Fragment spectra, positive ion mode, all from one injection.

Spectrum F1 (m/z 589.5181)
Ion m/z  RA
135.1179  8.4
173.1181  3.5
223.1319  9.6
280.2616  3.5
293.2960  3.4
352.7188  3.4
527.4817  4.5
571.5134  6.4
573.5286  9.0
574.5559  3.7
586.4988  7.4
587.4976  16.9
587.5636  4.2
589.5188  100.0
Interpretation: Ion formula probably C38H69O4+. It comes off at 12.6 min.

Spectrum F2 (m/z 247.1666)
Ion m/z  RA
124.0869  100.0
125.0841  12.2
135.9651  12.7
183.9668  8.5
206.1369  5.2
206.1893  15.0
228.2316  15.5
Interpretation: Ion formula probably C12H19N6+. A better scan would help confirm this. It comes off at 12.6 min.
Peaks: 124.0869 C6H10N3+ loss of C6H9N3

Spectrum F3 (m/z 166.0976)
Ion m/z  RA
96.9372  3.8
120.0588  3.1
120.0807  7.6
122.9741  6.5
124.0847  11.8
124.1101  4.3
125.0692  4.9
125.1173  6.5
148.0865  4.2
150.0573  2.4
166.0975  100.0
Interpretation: Ion formula C8H12N3O+; adduct and structure open. A better scan would help confirm this. It comes off at 12.7 min.

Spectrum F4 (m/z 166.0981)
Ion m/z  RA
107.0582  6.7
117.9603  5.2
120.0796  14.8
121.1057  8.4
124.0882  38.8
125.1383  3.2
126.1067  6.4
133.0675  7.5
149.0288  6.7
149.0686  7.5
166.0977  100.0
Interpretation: Ion formula C8H12N3O+; adduct and structure open. A better scan would help confirm this. It comes off at 12.7 min.

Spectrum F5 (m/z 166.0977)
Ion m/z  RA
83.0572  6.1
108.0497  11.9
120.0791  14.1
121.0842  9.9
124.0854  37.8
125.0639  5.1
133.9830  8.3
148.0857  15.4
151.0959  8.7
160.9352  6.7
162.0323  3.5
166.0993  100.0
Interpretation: Formula candidates: C8H12N3O+ 0.66. If right, neutral C8H11N3O, [M+H]+. Under C8H12N3O+: main product ions: 148.0857 C8H10N3+, 124.0854 C6H10N3+. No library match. It comes off at 12.7 min.

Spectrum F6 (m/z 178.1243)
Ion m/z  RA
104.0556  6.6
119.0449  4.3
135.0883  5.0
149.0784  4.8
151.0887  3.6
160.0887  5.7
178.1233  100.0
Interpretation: Ion formula probably C11H16NO+. A better scan would help confirm this. It comes off at 12.7 min.

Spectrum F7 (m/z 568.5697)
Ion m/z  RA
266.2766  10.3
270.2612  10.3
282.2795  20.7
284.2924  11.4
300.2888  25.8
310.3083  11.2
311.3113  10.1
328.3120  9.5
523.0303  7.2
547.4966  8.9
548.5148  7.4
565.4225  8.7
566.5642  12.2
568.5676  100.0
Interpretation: Ion formula probably C36H74NO3+. A better scan would help confirm this. It comes off at 12.9 min.

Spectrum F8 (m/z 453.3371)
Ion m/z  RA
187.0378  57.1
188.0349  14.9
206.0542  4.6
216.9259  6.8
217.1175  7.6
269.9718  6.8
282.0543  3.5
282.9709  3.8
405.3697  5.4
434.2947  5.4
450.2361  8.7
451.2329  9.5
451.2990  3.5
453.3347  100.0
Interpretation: Ion formula probably C30H45O3+. A better scan would help confirm this. It comes off at 12.9 min.
Peaks: 453.3347 C30H45O3+ precursor; 187.0378 C11H7O3+

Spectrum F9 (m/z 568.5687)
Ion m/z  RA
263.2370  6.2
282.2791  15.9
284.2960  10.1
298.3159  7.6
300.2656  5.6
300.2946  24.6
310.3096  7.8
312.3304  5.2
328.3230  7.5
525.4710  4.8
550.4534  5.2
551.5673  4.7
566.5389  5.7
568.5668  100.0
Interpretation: Ion formula C36H74NO3+; adduct and structure open. A better scan would help confirm this. It comes off at 12.9 min.

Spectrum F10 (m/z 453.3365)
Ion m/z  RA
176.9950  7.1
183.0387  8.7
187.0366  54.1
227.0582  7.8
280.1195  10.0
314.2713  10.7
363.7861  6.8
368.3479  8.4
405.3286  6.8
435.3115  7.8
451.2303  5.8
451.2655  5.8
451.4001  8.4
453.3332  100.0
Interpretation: Ion formula probably C30H45O3+. A better scan would help confirm this. It comes off at 12.9 min.

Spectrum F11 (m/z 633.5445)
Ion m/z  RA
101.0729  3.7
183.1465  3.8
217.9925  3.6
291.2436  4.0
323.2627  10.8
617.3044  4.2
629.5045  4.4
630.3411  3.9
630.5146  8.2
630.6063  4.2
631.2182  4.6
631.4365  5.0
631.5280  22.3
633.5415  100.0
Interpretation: Ion formula probably C40H73O5+. It comes off at 12.9 min.

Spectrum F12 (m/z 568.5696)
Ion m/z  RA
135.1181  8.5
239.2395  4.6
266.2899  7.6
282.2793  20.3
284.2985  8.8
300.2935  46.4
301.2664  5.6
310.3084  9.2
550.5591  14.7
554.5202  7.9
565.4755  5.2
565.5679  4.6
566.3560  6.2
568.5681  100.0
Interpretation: Ion formula probably C36H74NO3+. It comes off at 12.9 min.

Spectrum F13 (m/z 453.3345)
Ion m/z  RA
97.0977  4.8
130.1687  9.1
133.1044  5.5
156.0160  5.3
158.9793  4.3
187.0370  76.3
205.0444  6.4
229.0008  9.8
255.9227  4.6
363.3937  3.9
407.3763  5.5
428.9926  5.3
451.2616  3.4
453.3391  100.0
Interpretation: Ion formula probably C30H45O3+. A better scan would help confirm this. It comes off at 12.9 min.
Peaks: 453.3391 C30H45O3+ precursor; 187.0370 C11H7O3+

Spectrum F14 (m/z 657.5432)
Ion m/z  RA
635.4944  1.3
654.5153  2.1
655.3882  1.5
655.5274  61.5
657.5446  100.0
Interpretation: Ion formula C40H74NaO5+; adduct and structure open. It comes off at 13.0 min.

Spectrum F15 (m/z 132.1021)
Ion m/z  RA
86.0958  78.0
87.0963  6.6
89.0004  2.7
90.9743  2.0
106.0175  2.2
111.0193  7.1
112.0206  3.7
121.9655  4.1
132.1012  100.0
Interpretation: [M+H]+ of C6H13NO2; a weak lead is Leucine, CC(C)CC(N)C(=O)O or something close to it. Class: Carboxylic acids and derivatives. A better scan would help confirm this. It comes off at 13.0 min.
Peaks: 132.1012 C6H14NO2+ precursor; 86.0958 C5H12N+ loss of CH2O2
Possible structures for C6H13NO2 [M+H]+ (probability): Leucine, CC(C)CC(N)C(=O)O 67%; Isoleucine, CCC(C)C(N)C(=O)O 4%; none of these 29%

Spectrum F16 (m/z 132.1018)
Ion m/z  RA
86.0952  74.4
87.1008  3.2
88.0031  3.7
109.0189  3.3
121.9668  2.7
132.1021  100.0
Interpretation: [M+H]+ of C6H13NO2; a weak lead is Leucine, CC(C)CC(N)C(=O)O or something close to it. Class: Carboxylic acids and derivatives. It comes off at 13.1 min.
Peaks: 132.1021 C6H14NO2+ precursor; 86.0952 C5H12N+ loss of CH2O2
Possible structures for C6H13NO2 [M+H]+ (probability): Leucine, CC(C)CC(N)C(=O)O 65%; Isoleucine, CCC(C)C(N)C(=O)O 5%; none of these 30%

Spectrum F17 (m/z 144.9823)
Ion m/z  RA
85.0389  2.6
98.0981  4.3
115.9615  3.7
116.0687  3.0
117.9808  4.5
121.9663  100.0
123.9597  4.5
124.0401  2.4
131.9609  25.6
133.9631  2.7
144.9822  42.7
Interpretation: Likely inorganic or metal-containing ion. It comes off at 13.1 min.

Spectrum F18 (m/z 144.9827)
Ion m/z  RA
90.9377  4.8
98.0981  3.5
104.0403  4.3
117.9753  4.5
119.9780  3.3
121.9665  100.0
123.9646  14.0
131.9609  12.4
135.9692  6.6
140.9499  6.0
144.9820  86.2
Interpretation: Likely inorganic or metal-containing ion. It comes off at 13.1 min.

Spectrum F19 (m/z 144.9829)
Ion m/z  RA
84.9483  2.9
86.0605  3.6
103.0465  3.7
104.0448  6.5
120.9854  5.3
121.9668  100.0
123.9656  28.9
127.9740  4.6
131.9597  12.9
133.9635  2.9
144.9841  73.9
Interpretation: Ion formula probably C5H2N2NaS+. A better scan would help confirm this. Much of the strong signal is not assigned to this ion. It comes off at 13.1 min.

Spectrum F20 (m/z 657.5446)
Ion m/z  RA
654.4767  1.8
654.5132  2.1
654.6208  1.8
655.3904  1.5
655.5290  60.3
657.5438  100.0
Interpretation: Ion formula probably C40H74NaO5+. A better scan would help confirm this. It comes off at 13.1 min.

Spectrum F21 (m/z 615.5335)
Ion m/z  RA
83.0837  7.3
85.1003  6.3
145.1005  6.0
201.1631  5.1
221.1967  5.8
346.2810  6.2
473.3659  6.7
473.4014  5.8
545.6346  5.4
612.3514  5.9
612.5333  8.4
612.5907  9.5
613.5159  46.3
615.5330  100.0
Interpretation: Ion formula probably C38H72NaO4+. A better scan would help confirm this. It comes off at 13.1 min.

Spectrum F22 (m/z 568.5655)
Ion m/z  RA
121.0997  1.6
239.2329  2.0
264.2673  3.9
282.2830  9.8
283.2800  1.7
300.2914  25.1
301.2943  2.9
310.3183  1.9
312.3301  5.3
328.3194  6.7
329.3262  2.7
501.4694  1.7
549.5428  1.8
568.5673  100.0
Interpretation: Ion formula probably C36H74NO3+. It comes off at 13.2 min.
Peaks: 568.5673 C36H74NO3+ precursor; 328.3194 C20H42NO2+; 300.2914 C18H38NO2+; 264.2673 C18H34N+; 121.0997 C9H13+

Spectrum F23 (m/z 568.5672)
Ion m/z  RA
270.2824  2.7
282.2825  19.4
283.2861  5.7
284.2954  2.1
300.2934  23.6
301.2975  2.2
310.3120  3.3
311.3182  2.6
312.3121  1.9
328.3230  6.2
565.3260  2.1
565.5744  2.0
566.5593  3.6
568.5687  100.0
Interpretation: Ion formula probably C36H74NO3+. A better scan would help confirm this. It comes off at 13.2 min.

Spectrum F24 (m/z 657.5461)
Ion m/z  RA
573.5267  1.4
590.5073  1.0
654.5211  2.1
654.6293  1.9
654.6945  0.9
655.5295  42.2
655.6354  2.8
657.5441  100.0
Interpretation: Ion formula probably C40H74NaO5+. A better scan would help confirm this. It comes off at 13.3 min.

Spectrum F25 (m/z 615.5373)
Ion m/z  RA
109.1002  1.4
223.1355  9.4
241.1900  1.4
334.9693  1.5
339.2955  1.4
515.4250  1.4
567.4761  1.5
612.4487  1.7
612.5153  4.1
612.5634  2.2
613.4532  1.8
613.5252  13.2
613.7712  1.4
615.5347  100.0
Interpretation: Ion formula probably C38H72NaO4+. A better scan would help confirm this. It comes off at 13.3 min.

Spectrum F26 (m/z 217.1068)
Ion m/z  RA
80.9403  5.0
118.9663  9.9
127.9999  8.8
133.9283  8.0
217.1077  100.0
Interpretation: Likely inorganic or metal-containing ion. A better scan would help confirm this. It comes off at 13.3 min.

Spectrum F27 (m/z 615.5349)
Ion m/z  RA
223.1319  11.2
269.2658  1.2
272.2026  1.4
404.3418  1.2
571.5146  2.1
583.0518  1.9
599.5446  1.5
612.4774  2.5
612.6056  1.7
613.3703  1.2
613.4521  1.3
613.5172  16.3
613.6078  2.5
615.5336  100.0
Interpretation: Ion formula probably C38H72NaO4+. A better scan would help confirm this. It comes off at 13.3 min.

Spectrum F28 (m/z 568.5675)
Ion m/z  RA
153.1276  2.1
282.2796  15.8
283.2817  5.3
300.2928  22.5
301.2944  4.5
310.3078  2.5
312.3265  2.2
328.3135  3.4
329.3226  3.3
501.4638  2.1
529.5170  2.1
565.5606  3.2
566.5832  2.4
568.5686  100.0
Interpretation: Ion formula C36H74NO3+; adduct and structure open. It comes off at 13.4 min.

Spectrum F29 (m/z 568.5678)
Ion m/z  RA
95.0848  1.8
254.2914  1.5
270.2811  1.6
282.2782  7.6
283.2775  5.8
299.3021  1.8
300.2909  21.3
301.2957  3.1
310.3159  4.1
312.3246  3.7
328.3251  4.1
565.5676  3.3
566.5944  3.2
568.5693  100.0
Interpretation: Ion formula probably C36H74NO3+. It comes off at 13.4 min.
Peaks: 568.5693 C36H74NO3+ precursor; 312.3246 C20H42NO+; 300.2909 C18H38NO2+; 282.2782 C18H36NO+; 270.2811 C17H36NO+; 95.0848 C7H11+

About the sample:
Acquired on: maXis
Run details: run type: blank
Study: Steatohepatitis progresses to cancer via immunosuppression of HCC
Tags: HCC, NAFLD, NASH
Accession: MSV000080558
